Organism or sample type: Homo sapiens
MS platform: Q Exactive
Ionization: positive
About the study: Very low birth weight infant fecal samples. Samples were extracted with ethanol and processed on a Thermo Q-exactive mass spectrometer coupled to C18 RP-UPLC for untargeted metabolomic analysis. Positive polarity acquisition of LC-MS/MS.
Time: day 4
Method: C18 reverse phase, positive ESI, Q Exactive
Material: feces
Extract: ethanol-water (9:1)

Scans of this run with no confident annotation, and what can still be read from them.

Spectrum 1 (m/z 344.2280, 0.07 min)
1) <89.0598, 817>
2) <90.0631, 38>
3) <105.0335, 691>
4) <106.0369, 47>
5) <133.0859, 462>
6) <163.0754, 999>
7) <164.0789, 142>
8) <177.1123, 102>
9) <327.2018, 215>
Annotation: [M+NH4]+ of C14H30O8, probably heptaethylene glycol, OCCOCCOCCOCCOCCOCCOCCO. Class: Organooxygen compounds.
Candidates for C14H30O8 [M+NH4]+, with the chance of each: heptaethylene glycol, OCCOCCOCCOCCOCCOCCOCCO (89%); not listed (11%)
Fragment ions: 327.2018 C14H31O8+ loss of NH3; 177.1123 C8H17O4+ loss of C6H17NO4; 163.0754 C10H11O2+ loss of C4H23NO6; 133.0859 C6H13O3+; 105.0335 C7H5O+; 89.0598 C4H9O2+

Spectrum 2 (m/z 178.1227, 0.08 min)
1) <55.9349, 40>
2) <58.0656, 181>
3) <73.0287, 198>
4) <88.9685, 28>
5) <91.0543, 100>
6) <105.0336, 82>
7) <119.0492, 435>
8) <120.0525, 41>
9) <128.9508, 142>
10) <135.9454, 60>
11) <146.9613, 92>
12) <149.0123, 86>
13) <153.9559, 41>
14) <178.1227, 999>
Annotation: [M]+ of C11H16NO; a weak lead is trimethyl(phenacyl)azanium, C[N+](C)(C)CC(=O)c1ccccc1 or something close to it.
Candidates for C11H16NO [M]+, with the chance of each: trimethyl(phenacyl)azanium, C[N+](C)(C)CC(=O)c1ccccc1 (41%); not listed (59%)
Fragment ions: 178.1227 precursor; 119.0492 C8H7O+ loss of C3H9N; 105.0336 C7H5O+ loss of C4H11N; 91.0543 C7H7+ loss of C4H9NO; 58.0656 C3H8N+ loss of C8H8O

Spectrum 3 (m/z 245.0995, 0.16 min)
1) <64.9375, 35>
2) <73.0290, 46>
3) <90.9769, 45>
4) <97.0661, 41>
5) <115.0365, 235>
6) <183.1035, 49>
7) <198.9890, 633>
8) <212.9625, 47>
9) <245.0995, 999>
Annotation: Ion formula probably C9H18NaO6+. This scan alone may not settle the call.

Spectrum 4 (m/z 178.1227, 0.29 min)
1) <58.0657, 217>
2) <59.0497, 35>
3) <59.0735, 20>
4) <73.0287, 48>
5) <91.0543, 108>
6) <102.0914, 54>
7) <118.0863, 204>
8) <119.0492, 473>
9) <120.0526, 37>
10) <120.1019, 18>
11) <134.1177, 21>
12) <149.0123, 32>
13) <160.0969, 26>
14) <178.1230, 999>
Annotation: [M]+ of C11H16NO, probably trimethyl(phenacyl)azanium, C[N+](C)(C)CC(=O)c1ccccc1.
Candidates for C11H16NO [M]+, with the chance of each: trimethyl(phenacyl)azanium, C[N+](C)(C)CC(=O)c1ccccc1 (72%); not listed (28%)
Fragment ions: 178.1230 precursor; 119.0492 C8H7O+ loss of C3H9N; 102.0914 C5H12NO+ loss of C6H4; 91.0543 C7H7+ loss of C4H9NO; 59.0497 C3H7O+ loss of C8H9N; 58.0657 C3H8N+ dimethyliminium

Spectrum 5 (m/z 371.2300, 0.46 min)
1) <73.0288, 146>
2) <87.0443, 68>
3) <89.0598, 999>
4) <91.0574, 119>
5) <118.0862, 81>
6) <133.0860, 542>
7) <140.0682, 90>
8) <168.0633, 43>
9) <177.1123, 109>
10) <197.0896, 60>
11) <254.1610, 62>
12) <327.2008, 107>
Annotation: Tentatively Octaethylene glycol, OCCOCCOCCOCCOCCOCCOCCOCCO (C16H34O9, [M+H]+).
Candidates for C16H34O9 [M+H]+, with the chance of each: Octaethylene glycol, OCCOCCOCCOCCOCCOCCOCCOCCO (64%); not listed (36%)
Fragment ions: 327.2008 C14H31O8+ loss of C2H4O; 177.1123 C8H17O4+ loss of C8H18O5; 133.0860 C6H13O3+; 89.0598 C4H9O2+; 87.0443 C4H7O2+; 73.0288 C3H5O2+

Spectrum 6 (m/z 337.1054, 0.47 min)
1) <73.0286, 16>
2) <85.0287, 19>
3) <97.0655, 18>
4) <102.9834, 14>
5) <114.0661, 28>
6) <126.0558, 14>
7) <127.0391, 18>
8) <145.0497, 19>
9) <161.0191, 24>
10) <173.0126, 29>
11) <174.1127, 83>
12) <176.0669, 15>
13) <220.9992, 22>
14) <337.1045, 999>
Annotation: Small ions: 126.0558 C6H8NO2+, 97.0655 C6H9O+, 85.0287 C4H5O2+, 73.0286 C3H5O2+.

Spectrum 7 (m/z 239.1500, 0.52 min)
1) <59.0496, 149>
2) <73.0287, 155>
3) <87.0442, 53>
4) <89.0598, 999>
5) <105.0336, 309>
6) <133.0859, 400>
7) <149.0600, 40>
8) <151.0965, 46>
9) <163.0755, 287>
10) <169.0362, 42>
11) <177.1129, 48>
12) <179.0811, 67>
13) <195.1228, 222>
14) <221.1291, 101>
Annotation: Likely pentaethylene glycol, OCCOCCOCCOCCOCCO or a close isomer (C10H22O6, [M+H]+). Class: Organooxygen compounds.
Candidates for C10H22O6 [M+H]+, with the chance of each: pentaethylene glycol, OCCOCCOCCOCCOCCO (45%); not listed (55%)
Fragment ions: 195.1228 C8H19O5+ loss of C2H4O; 177.1129 C8H17O4+ loss of C2H6O2; 151.0965 C6H15O4+ loss of C4H8O2; 133.0859 C6H13O3+ loss of C4H10O3; 105.0336 C7H5O+ loss of C3H18O5; 89.0598 C4H9O2+ loss of C6H14O4; 87.0442 C4H7O2+ loss of C6H16O4; 73.0287 C3H5O2+ loss of C7H18O4; 59.0496 C3H7O+ loss of C7H16O5

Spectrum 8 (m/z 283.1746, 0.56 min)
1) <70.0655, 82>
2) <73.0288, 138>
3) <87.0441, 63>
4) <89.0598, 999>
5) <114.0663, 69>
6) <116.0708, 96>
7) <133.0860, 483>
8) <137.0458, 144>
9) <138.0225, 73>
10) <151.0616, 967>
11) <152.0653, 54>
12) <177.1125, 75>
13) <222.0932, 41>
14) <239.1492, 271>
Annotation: Tentatively Hexaethylene glycol, OCCOCCOCCOCCOCCOCCO (C12H26O7, [M+H]+). This scan alone may not settle the call.
Candidates for C12H26O7 [M+H]+, with the chance of each: Hexaethylene glycol, OCCOCCOCCOCCOCCOCCO (53%); not listed (47%)
Fragment ions: 239.1492 C10H23O6+ loss of C2H4O; 177.1125 C8H17O4+ loss of C4H10O3; 133.0860 C6H13O3+ loss of C6H14O4; 89.0598 C4H9O2+ loss of C8H18O5; 87.0441 C4H7O2+ loss of C8H20O5; 73.0288 C3H5O2+
